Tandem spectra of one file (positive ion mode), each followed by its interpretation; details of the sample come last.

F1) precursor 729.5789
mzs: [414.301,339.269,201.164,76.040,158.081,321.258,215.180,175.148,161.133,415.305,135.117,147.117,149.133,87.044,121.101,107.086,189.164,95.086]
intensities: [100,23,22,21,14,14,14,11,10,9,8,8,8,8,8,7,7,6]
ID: Likely formula C44H73NO6 ([M+NH4]+, ion C44H77N2O6+). Estimated probability 0.77. Observed at 382 s.
Peak assignments: 76.040 = C2H6NO2+; 87.044 = C4H7O2+; 95.086 = C7H11+; 107.086 = C8H11+; 147.117 = C11H15+; 149.133 = C11H17+; 158.081 = C7H12NO3+; 161.133 = C12H17+; 175.148 = C13H19+; 189.164 = C14H21+; 201.164 = C15H21+; 215.180 = C16H23+; 321.258 = C24H33+; 339.269 = C24H35O+; 414.301 = C26H40NO3+
Structure candidates for C44H73NO6 [M+NH4]+, most likely first: 0.21 CCCCCC=CCC=CCCCCCCCC(=O)OC1CCC2(C)C(CCC3C2CC(O)C2(C)C(C(C)CCC(=O)NCC(=O)O)CCC32)C1; 0.06 CCCCCC=CCC=CCCCCCCCC(=O)OC1CCC2(C)C(C1)CC(O)C1C2CCC2(C)C(C(C)CCC(=O)NCC(=O)O)CCC12 (in silico); 0.73 other

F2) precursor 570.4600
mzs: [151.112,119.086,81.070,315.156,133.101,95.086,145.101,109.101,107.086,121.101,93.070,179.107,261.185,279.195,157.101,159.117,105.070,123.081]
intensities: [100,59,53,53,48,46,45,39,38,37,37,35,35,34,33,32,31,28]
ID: Best ion formula, uncertain: C29H64NO9+. A better scan would help confirm this. Estimated probability 0.68. Observed at 382 s.
Peak assignments: 81.070 = C6H9+; 93.070 = C7H9+; 95.086 = C7H11+; 105.070 = C8H9+; 107.086 = C8H11+; 109.101 = C8H13+; 119.086 = C9H11+; 145.101 = C11H13+; 151.112 = C10H15O+; 157.101 = C12H13+; 159.117 = C12H15+; 179.107 = C11H15O2+; 261.185 = C17H25O2+; 279.195 = C17H27O3+
Structure candidates for C29H60O9 [M+NH4]+, most likely first: 0.34 CCCCCCCCCCCCCOCCOCCOCCOCCOCCOCCOCCOCCO; 0.03 CC(C)CCCCCCCCCCOCCOCCOCCOCCOCCOCCOCCOCCO; 0.03 CCCCCCCCCCCC(C)OCCOCCOCCOCCOCCOCCOCCOCCO; 0.60 other

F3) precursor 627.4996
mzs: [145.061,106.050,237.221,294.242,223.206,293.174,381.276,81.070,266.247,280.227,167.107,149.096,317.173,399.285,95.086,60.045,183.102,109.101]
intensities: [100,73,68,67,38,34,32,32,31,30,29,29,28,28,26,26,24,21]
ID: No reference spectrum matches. No formula scored well. Fragments with one fitting formula: 149.096 C10H13O+, 145.061 C5H9N2O3+, 109.101 C8H13+, 106.050 C3H8NO3+, 95.086 C7H11+, 81.070 C6H9+, 60.045 C2H6NO+. Observed at 389 s.

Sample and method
Organism: Homo sapiens
Mass spectrometer: Q Exactive
Method: C18 positive ESI, Q Exactive
Clinical group: healthy
Extract: ethanol-water (9:1)
Material: feces
Study: Amerindians UrbanizationGradient
